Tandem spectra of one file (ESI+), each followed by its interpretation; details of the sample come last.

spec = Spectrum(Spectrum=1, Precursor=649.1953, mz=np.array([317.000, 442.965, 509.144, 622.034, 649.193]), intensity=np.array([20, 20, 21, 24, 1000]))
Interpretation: Tentative composition C25H38NaO18+. Retention time: 0.9 min.

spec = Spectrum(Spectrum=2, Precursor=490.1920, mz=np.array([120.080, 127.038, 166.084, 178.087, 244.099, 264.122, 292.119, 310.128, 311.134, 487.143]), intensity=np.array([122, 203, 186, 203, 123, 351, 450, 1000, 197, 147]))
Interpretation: Likely formula C21H31NO12 ([M+H]+, ion C21H32NO12+). Retention time: 0.9 min.

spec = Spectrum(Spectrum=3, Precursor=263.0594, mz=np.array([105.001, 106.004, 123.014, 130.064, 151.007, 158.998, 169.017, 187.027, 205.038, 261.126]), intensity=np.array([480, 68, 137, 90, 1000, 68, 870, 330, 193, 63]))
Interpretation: Likely calcium adduct ion: CaC12H15O4+. Retention time: 3.9 min.

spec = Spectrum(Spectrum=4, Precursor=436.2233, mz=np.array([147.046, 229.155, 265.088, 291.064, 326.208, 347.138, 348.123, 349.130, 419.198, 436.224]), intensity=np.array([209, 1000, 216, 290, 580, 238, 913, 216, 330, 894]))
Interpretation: Tentative composition C25H30N3O4+. Retention time: 4.0 min.
Fragment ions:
  436.224: C25H30N3O4+ (precursor)
  419.198: C25H27N2O4+ (NH3 lost)
  349.130: C21H19NO4+•
  348.123: C21H18NO4+ (C4H12N2 lost)
  291.064: C16H9N3O3+•
  229.155: C11H21N2O3+

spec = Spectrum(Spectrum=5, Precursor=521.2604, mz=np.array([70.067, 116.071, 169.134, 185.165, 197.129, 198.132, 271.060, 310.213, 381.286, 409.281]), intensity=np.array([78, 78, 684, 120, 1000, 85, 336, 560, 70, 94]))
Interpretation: Tentative composition C25H37N4O8+. The call may need more than this one scan. Retention time: 4.0 min.
Candidates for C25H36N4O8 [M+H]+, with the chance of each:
  0.08 CCC(C)C(NC(=O)C1CCCN1C(=O)C(N)Cc1ccc(O)cc1)C(=O)NC(CCC(=O)O)C(=O)O (in silico)
  0.03 CC(C)CC(NC(=O)C1CCCN1C(=O)C(N)Cc1ccc(O)cc1)C(=O)NC(CCC(=O)O)C(=O)O (in silico)
  0.89 other
Fragment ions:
  310.213: C16H28N3O3+
  271.060: C15H11O5+
  197.129: C10H17N2O2+
  185.165: C10H21N2O+
  169.134: C9H17N2O+
  116.071: C5H10NO2+

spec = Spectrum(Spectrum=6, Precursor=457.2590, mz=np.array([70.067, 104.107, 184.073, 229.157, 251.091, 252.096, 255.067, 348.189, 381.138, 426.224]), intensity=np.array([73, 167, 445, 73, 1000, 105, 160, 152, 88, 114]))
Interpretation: Small ions: 104.107 C5H14NO+. No formula scored well. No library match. Retention time: 4.3 min.

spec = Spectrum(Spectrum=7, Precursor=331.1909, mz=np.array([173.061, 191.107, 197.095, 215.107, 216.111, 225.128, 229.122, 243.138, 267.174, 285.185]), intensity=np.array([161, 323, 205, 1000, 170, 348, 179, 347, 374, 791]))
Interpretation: [M+H]+ of C20H26O4; best candidate, uncertain: Carnosol, CC(C)c1cc2c(c(O)c1O)C13CCCC(C)(C)C1CC2OC3=O. Class: Prenol lipids. Retention time: 6.8 min.
Candidates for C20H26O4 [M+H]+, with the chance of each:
  0.64 Carnosol, CC(C)c1cc2c(c(O)c1O)C13CCCC(C)(C)C1CC2OC3=O
  0.05 CC(C)c1cc2c(c(O)c1O)C1C3CCC(C)(C)C1CC2OC3=O
  0.04 CC(C)c1cc(O)c2c(c1O)C1CC3C(C)(C)CCCC23C(=O)O1
  0.03 CC(C)C1=CC(=O)C2=C(CCC3C(C)(C)CCCC23C(=O)O)C1=O
  0.24 other
Fragment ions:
  285.185: C19H25O2+ (CH2O2 lost)
  267.174: C19H23O+ (CH2O2 + H2O lost)
  243.138: C16H19O2+ (C4H8O2 lost)
  229.122: C15H17O2+
  225.128: C16H17O+
  215.107: C14H15O2+
  191.107: C12H15O2+

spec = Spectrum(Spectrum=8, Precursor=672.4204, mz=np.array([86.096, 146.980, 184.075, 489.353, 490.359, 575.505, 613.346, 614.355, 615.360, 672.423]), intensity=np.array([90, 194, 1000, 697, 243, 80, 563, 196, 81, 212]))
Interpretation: Ion formula C33H64NNaO9P+; adduct and structure open. Retention time: 8.1 min.

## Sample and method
Source given for the study: food metagenome
Mass spectrometer: maXis
Preparation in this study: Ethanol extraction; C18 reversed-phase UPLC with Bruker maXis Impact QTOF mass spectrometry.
Sample metadata: method: C18 RP-UPLC, Bruker maXis Impact QTOF; material: food; extract: ethanol
Title: ONR - Human Diet - QTOF
Keywords: food
